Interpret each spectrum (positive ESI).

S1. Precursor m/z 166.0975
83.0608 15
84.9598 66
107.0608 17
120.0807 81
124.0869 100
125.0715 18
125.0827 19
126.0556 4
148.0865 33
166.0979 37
Ion C8H12N3O+, likely [M+H]+ of C8H11N3O; structure open. tR 5.2 min.
Assigned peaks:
- 83.0608 C4H7N2+ loss of C4H5NO
- 107.0608 C6H7N2+ loss of C2H5NO
- 124.0869 C6H10N3+ loss of C2H2O
- 125.0715 C6H9N2O+ loss of C2H3N
- 148.0865 C8H10N3+ loss of H2O
- 166.0979 C8H12N3O+ precursor

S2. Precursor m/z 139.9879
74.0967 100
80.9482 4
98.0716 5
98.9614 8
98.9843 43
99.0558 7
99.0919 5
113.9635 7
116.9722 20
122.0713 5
Likely inorganic or metal-containing ion. A better scan would help confirm this. tR 5.3 min.

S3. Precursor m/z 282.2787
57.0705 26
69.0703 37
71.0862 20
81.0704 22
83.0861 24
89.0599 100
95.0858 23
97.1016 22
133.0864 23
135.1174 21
Ion formula C18H36NO+; adduct and structure open. Likely class: Fatty Acyls. tR 5.4 min.
Assigned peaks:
- 57.0705 C4H9+
- 69.0703 C5H9+
- 71.0862 C5H11+
- 81.0704 C6H9+
- 83.0861 C6H11+ loss of C12H25NO
- 95.0858 C7H11+ loss of C11H25NO
- 97.1016 C7H13+ loss of C11H23NO
- 135.1174 C10H15+ loss of C8H21NO

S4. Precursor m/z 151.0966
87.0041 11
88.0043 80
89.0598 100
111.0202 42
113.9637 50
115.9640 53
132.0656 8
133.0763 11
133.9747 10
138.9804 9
[M+H]+ of C6H14O4, probably Triethylene glycol, OCCOCCOCCO. Much of the strong signal is not assigned to this ion. tR 5.4 min.

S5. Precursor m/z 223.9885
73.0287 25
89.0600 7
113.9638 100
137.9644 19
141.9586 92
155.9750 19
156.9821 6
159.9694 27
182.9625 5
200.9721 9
Likely inorganic or metal-containing ion. tR 5.4 min.

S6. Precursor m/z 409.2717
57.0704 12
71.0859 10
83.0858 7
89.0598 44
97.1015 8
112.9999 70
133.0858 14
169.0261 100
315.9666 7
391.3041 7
Tentative formulas, best first: C20H42O6P+ 0.41. Fragments with one fitting formula: 97.1015 C7H13+, 89.0598 C4H9O2+, 83.0858 C6H11+, 71.0859 C5H11+, 57.0704 C4H9+. Commonly read as 89.0598 (polyethylene glycol unit), though other structures fit. tR 5.4 min.

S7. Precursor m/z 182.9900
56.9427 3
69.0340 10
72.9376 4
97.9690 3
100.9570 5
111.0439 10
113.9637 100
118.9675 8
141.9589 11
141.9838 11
Likely inorganic or metal-containing ion. A better scan would help confirm this. tR 5.5 min.

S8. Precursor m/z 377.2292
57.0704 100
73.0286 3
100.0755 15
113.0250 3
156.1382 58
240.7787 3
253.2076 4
Best ion formula, uncertain: C20H34NaO5+. This ion alone may not settle the call. tR 5.5 min.
Assigned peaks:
- 57.0704 C4H9+

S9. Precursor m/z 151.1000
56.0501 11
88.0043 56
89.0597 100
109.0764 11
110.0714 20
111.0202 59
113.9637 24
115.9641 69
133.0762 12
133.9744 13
Fragments with one fitting formula: 109.0764 C6H9N2+, 56.0501 C3H6N+. tR 5.5 min.

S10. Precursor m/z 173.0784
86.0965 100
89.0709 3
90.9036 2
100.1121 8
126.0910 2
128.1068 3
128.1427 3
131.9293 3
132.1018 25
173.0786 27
Not annotated. tR 5.6 min.

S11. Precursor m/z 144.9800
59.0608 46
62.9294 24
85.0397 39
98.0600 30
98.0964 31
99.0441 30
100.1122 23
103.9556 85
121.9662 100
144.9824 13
Likely inorganic or metal-containing ion. A better scan would help confirm this. tR 5.6 min.

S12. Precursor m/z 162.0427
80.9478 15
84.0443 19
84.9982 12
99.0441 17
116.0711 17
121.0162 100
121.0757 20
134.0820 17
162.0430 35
Fragments with one fitting formula: 84.0443 C4H6NO+. Commonly read as 84.0443 (glutamate or glutamine fragment), though other structures fit. tR 5.7 min.

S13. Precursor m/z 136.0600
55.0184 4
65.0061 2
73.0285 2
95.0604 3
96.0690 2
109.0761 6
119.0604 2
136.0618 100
Best ion formula, uncertain: C4H10NO4+. A better scan would help confirm this. tR 5.8 min.

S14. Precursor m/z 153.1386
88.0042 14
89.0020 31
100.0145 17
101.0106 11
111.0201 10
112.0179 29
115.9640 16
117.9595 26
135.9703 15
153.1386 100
Best ion formula, uncertain: C9H17N2+. A better scan would help confirm this. Much of the strong signal is not assigned to this ion. tR 5.8 min.

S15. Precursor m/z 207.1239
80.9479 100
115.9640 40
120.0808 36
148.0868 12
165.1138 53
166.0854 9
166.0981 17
Best ion formula, uncertain: C10H15N4O+. Much of the strong signal is not assigned to this ion. tR 5.8 min.

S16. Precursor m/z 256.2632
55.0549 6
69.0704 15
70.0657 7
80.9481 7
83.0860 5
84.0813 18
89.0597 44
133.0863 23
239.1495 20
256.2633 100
Ion formula C16H34NO+; adduct and structure open. A better scan would help confirm this. tR 5.8 min.

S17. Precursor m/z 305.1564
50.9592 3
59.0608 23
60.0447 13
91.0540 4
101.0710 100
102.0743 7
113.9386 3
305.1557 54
Best ion formula, uncertain: C12H26NaO7+. This ion alone may not settle the call. Much of the strong signal is not assigned to this ion. tR 5.9 min.

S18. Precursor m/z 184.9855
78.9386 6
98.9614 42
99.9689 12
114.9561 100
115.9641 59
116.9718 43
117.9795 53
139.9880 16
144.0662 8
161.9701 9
Likely inorganic or metal-containing ion. tR 5.9 min.

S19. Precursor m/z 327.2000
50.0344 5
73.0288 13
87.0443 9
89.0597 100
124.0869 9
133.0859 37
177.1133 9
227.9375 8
[M+H]+ of C14H30O8, probably heptaethylene glycol, OCCOCCOCCOCCOCCOCCOCCO. tR 5.9 min.
Ranked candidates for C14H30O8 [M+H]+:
- heptaethylene glycol, OCCOCCOCCOCCOCCOCCOCCO 0.72
- other 0.28
Assigned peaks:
- 73.0288 C3H5O2+
- 87.0443 C4H7O2+
- 89.0597 C4H9O2+ (piece *CCOCCO)
- 133.0859 C6H13O3+ (piece *CCOCCOCCO)
- 177.1133 C8H17O4+ (piece *CCOCCOCCOCCO)

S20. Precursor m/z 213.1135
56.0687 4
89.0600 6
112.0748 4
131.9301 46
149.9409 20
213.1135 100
Likely inorganic or metal-containing ion. A better scan would help confirm this. tR 5.9 min.

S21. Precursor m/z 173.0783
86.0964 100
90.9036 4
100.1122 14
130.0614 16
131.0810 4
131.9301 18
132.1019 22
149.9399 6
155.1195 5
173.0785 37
Unknown. tR 5.9 min.

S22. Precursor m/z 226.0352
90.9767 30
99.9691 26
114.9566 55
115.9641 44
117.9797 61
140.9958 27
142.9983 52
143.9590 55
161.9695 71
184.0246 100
Likely inorganic or metal-containing ion. tR 6.0 min.

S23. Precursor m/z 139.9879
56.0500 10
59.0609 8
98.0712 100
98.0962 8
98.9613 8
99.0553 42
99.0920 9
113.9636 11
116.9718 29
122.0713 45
Likely inorganic or metal-containing ion. A better scan would help confirm this. tR 6.1 min.

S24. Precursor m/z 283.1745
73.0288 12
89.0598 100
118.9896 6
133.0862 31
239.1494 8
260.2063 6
Tentatively Hexaethylene glycol, OCCOCCOCCOCCOCCOCCO (C12H26O7, [M+H]+). tR 6.1 min.
Ranked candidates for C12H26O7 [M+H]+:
- Hexaethylene glycol, OCCOCCOCCOCCOCCOCCO 0.59
- other 0.41
Assigned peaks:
- 73.0288 C3H5O2+
- 89.0598 C4H9O2+ loss of C8H18O5
- 133.0862 C6H13O3+ loss of C6H14O4
- 239.1494 C10H23O6+ loss of C2H4O

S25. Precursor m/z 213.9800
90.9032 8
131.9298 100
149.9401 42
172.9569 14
Likely inorganic or metal-containing ion. tR 6.2 min.

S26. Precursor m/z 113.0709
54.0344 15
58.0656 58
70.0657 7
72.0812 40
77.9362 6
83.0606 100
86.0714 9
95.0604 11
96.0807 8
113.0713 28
Ion C5H9N2O+, likely [M+H]+ of C5H8N2O; structure open. tR 6.2 min.
Ranked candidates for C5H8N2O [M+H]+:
- 2H-pyrimidin-1-ylmethanol, OCN1C=CC=NC1 0.27
- other 0.73
Assigned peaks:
- 54.0344 C3H4N+ loss of C2H5NO
- 58.0656 C3H8N+ loss of C2HNO
- 70.0657 C4H8N+ loss of HNCO
- 83.0606 C4H7N2+ loss of CH2O
- 95.0604 C5H7N2+ loss of H2O
- 113.0713 C5H9N2O+ precursor

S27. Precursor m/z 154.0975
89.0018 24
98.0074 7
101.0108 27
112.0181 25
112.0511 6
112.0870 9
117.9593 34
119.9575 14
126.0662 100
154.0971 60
Ion C7H12N3O+, likely [M+H]+ of C7H11N3O; structure open. tR 6.2 min.

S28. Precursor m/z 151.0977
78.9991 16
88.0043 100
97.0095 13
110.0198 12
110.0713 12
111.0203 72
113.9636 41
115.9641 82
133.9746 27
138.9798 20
Best ion formula, uncertain: C7H11N4+. Much of the strong signal is not assigned to this ion. tR 6.2 min.

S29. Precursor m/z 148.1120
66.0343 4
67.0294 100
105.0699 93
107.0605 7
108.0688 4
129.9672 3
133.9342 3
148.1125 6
Best ion formula, uncertain: C10H14N+. tR 6.3 min.

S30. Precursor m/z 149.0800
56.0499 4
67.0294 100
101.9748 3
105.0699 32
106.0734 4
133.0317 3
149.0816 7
Ion C7H9N4+, likely [M+H]+ of C7H8N4; structure open. tR 6.3 min.
Assigned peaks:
- 56.0499 C3H6N+ loss of C4H3N3
- 67.0294 C3H3N2+ loss of C4H6N2
- 149.0816 C7H9N4+ precursor

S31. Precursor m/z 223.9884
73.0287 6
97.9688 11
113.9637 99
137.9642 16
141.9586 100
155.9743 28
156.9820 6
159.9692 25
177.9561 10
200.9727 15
Likely inorganic or metal-containing ion. tR 6.3 min.

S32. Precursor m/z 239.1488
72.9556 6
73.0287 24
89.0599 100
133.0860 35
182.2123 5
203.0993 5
[M+H]+ of C10H22O6, probably pentaethylene glycol, OCCOCCOCCOCCOCCO. tR 6.3 min.
Ranked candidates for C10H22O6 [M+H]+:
- pentaethylene glycol, OCCOCCOCCOCCOCCO 0.89
- other 0.11
Assigned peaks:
- 73.0287 C3H5O2+ loss of C7H18O4
- 89.0599 C4H9O2+ (piece *CCOCCO)
- 133.0860 C6H13O3+ (piece *CCOCCOCCO)

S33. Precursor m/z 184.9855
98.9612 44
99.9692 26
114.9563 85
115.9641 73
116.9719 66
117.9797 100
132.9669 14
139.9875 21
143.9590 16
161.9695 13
Likely inorganic or metal-containing ion. tR 6.4 min.

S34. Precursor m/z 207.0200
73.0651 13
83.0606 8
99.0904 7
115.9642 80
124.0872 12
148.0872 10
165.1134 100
No annotation. tR 6.4 min.

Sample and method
Source given for the study: environmental samples
MS platform: Q Exactive
Preparation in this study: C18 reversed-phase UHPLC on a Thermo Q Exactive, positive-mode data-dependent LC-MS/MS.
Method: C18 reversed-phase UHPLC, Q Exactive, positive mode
Dataset: EMP 500 Metabolomics
Tags: EMP500, Earth Microbiome Project, Metabolomics
